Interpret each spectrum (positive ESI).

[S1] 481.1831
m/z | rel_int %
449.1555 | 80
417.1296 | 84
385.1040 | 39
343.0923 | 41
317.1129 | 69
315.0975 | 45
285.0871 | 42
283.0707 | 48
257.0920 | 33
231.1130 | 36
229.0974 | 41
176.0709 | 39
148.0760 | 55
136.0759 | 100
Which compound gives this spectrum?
Likely metal adduct ion. Confidence 0.53. Eluted at 4.0 min.

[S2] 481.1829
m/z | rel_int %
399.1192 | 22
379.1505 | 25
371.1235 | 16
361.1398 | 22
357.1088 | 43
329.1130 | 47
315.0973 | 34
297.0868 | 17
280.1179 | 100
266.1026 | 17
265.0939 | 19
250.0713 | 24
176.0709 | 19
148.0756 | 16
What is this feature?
Likely calcium adduct ion: CaC16H33N4O10+. Confidence 0.62. Eluted at 3.8 min.

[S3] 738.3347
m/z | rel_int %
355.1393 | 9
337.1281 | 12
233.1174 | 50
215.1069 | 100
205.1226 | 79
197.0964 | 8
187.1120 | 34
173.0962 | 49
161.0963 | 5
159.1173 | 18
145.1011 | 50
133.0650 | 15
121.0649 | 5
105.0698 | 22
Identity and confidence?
Formula candidates: C36H52NO15+ 0.65. If right, neutral C36H48O15, [M+NH4]+. If C36H52NO15+: assigned ions: 355.1393 C17H23O8+, 337.1281 C17H21O7+, 233.1174 C14H17O3+, 215.1069 C14H15O2+, 205.1226 C13H17O2+, 197.0964 C14H13O+, 187.1120 C13H15O+, 173.0962 C12H13O+, 161.0963 C11H13O+, 159.1173 C12H15+, 145.1011 C11H13+, 133.0650 C9H9O+, 121.0649 C8H9O+, 105.0698 C8H9+. Eluted at 3.9 min.

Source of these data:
Organism or sample type: Cucumis melo (melon)
Instrument: Q Exactive
Material: leaves
Treatment: Bacillus subtilis triple mutant alone
Time: 5 days
Project: bacterized leaves
